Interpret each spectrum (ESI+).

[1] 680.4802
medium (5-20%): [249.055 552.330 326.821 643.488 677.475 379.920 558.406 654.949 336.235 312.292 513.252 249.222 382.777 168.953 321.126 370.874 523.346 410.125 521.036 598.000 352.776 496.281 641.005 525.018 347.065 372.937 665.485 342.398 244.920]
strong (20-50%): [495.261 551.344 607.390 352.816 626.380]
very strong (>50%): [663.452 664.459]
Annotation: Best ion formula, uncertain: C42H67NO4P+. This scan alone may not settle the call. Observed at 6.3 min.

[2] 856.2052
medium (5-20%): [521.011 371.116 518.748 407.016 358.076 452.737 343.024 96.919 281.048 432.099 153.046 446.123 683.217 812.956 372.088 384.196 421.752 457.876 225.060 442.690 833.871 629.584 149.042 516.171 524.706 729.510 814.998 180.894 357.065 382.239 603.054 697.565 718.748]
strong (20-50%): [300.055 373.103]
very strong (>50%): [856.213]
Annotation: Best ion formula, uncertain: C42H40NaO18+. What was isolated is the M+1 isotope of that ion. Observed at 6.8 min.

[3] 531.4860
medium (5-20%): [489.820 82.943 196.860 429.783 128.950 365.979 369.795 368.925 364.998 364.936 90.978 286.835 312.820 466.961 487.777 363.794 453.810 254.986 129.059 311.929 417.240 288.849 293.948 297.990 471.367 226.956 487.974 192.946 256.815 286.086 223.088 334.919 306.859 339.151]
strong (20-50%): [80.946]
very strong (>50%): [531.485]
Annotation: The ion is C32H64N2NaO2+. Another ion of the same compound would help confirm this. Observed at 7.0 min.

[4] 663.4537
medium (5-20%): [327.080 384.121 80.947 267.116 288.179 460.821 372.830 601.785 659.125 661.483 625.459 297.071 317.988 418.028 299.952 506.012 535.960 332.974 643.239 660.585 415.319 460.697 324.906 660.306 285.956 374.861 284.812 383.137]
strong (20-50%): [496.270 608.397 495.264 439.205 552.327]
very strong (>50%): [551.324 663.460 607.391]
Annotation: Neutral losses: C4H8 to 607.391. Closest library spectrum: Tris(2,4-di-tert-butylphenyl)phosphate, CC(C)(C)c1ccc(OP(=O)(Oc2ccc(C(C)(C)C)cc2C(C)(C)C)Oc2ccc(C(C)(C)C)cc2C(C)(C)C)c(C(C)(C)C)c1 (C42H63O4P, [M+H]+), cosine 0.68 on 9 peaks; too weak to name it. Observed at 6.2 min.

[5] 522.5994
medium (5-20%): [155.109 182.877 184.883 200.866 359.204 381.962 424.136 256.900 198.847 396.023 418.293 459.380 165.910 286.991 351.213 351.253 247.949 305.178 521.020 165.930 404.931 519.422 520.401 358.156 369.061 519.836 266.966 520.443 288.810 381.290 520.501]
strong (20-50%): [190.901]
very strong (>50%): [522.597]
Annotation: Best ion formula, uncertain: C36H76N+. This scan alone may not settle the call. Much of the strong signal is not assigned to this ion. Observed at 6.6 min.

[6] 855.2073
medium (5-20%): [372.101 446.128 852.248 431.091 298.082 447.111 357.070 373.102 504.108 355.068 241.083 503.129 223.062 [C11H11O5+] 341.014 [C13H9O11+] 594.149 371.102 359.031 429.097 708.730 461.208 342.014 448.089 475.192 419.219 609.176 651.482 691.436 149.060 [C9H9O2+] 337.262 123.054 392.122 432.092 533.707 227.027]
strong (20-50%): [356.067]
very strong (>50%): [855.208 [precursor]]
Annotation: Best ion formula, uncertain: C42H40NaO18+. This scan alone may not settle the call. Observed at 6.8 min.

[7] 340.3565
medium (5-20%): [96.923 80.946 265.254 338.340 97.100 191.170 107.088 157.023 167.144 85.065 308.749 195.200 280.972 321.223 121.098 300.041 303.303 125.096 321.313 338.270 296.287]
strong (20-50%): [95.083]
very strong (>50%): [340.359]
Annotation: Best ion formula, uncertain: C22H46NO+. This scan alone may not settle the call. Observed at 6.3 min.

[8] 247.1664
weak (<5%): [189.110 165.112 148.086 207.149 116.050 83.059 165.006 123.875 206.142 148.024 128.956 126.974]
medium (5-20%): [247.167 [precursor] 125.089]
very strong (>50%): [124.086 [C6H10N3+]]
Annotation: Best ion formula, uncertain: C12H19N6+. Observed at 7.4 min.

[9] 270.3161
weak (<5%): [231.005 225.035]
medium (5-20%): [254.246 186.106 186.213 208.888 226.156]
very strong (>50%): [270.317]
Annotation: Best ion formula, uncertain: C18H40N+. This scan alone may not settle the call. Observed at 6.8 min.

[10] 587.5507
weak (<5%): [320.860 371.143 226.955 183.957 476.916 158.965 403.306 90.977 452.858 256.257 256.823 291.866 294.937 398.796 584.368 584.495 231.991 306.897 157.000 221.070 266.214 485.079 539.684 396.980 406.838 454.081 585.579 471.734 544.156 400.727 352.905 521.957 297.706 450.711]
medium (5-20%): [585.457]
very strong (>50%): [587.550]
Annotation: The ion is C36H72N2NaO2+. Another ion of the same compound would help confirm this. Observed at 7.4 min.

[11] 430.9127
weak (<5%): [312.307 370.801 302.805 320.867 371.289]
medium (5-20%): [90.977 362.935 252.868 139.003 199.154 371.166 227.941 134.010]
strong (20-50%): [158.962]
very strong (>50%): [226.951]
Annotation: Likely inorganic or metal-containing ion. Observed at 7.5 min.

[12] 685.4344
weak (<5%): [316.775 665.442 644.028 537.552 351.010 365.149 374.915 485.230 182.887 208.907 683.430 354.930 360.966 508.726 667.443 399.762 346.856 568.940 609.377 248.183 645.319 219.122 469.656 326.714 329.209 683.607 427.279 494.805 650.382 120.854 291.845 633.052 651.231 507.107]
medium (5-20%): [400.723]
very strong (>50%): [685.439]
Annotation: The ion is C42H63NaO4P+. Another ion of the same compound would help confirm this. Observed at 6.2 min.

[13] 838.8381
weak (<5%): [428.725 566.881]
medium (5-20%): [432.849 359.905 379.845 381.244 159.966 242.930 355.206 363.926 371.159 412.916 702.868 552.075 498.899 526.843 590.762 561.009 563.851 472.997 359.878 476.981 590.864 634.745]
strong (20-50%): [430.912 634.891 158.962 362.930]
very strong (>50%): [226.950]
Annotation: Likely salt cluster ion: C12H12O24Na13+. This scan alone may not settle the call. Observed at 7.5 min.

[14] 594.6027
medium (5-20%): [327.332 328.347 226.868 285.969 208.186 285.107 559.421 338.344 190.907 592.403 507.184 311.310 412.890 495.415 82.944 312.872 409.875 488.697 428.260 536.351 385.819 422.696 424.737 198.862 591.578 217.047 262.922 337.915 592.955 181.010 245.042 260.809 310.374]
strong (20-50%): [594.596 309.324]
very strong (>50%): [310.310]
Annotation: Best ion formula, uncertain: C38H77N2O2+. What was isolated is the M+1 isotope of that ion. Observed at 6.3 min.

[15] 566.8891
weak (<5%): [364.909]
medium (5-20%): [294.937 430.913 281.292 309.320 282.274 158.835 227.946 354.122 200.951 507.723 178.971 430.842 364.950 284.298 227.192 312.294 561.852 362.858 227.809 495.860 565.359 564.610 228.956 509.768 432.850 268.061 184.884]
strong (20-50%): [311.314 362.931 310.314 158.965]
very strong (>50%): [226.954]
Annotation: Likely inorganic or metal-containing ion. This scan alone may not settle the call. Observed at 7.5 min.

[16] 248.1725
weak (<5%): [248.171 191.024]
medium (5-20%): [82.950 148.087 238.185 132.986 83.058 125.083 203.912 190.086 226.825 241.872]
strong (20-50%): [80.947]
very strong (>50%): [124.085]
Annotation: Best ion formula, uncertain: C12H19N6+. What was isolated is the M+1 isotope of that ion. Observed at 6.7 min.

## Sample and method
Sample origin: Homo sapiens
Instrument: maXis
Study: DrugMetabolism
Tags: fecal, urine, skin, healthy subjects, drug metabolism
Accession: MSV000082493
